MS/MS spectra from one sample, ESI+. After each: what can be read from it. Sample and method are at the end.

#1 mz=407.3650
185.1356|14, 186.1399|9, 191.1801|35 C14H23+, 199.1471|25 C15H19+, 201.1651|19, 202.1674|13, 203.1792|100 C15H23+, 204.1803|24, 215.1810|14, 217.1967|13, 241.1925|9, 255.2071|21, 269.2263|34 C20H29+ (C10H18 lost), 283.2404|9 C21H31+ (C9H16 lost), 284.2400|8, 311.2762|15, 389.3333|9, 407.3683|37 C30H47+ (precursor)
-> Ion formula probably C30H47+. A better scan would help confirm this. Confidence 0.79. Retention 9.9 min.

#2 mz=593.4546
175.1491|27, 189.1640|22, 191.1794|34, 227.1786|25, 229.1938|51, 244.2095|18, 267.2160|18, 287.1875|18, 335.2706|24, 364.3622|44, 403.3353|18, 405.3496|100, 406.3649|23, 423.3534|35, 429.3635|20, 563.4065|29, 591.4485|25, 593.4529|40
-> Ion formula probably C39H61O4+. Retention 9.9 min.

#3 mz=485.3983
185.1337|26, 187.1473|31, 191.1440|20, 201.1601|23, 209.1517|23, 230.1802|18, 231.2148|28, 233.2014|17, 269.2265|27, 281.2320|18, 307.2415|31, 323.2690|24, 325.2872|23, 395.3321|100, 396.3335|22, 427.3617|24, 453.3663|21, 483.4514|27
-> Ion formula C32H53O3+; adduct and structure open. Much of the strong signal is not assigned to this ion. Retention 9.9 min.

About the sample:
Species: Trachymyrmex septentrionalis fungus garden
MS platform: maXis
Study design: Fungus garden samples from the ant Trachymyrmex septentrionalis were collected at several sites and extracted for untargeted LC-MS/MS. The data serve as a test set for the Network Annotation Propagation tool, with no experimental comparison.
Run details: extract: dichloromethane/methanol; method: C18 reversed phase, ESI, maXis Q-TOF; material: fungus garden
Title: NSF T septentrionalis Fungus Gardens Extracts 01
